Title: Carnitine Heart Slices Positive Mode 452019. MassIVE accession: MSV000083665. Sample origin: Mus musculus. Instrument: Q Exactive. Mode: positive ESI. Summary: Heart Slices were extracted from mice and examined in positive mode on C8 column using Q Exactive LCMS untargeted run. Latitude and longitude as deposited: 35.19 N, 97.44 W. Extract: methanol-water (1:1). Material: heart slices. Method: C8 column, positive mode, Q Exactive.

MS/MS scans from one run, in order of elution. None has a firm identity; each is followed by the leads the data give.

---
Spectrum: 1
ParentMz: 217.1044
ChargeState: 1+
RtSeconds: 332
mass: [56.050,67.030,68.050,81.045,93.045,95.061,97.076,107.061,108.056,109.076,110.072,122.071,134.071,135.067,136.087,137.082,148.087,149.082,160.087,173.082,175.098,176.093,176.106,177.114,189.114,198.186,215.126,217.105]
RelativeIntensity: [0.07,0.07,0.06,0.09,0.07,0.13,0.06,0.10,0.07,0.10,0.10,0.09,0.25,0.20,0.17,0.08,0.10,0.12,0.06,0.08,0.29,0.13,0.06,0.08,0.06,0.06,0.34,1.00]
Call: Small ions: 148.087 C8H10N3+, 136.087 C7H10N3+, 134.071 C7H8N3+, 122.071 C6H8N3+, 109.076 C6H9N2+, 95.061 C5H7N2+.

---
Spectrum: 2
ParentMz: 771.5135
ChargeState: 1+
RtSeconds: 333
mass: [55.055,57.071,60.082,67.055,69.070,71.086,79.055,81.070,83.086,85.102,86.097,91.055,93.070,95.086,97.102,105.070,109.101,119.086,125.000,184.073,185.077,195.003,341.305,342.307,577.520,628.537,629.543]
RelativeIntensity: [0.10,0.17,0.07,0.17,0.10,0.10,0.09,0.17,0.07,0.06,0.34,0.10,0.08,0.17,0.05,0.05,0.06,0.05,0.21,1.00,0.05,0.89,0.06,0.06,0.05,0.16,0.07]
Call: Small ions: 109.101 C8H13+, 105.070 C8H9+, 95.086 C7H11+, 93.070 C7H9+, 91.055 C7H7+, 86.097 C5H12N+, 85.102 C6H13+, 83.086 C6H11+, 81.070 C6H9+, 79.055 C6H7+, 71.086 C5H11+, 69.070 C5H9+, 67.055 C5H7+, 60.082 C3H10N+, 57.071 C4H9+, 55.055 C4H7+.

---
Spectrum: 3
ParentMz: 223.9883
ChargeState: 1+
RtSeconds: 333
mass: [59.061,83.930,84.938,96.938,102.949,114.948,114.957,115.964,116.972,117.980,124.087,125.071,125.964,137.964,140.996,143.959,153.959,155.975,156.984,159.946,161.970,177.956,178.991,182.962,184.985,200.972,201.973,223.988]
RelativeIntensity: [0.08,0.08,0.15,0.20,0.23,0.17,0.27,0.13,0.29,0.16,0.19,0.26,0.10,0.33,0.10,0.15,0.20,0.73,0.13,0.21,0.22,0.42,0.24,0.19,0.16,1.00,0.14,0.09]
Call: Reads as inorganic or metal-containing ion.
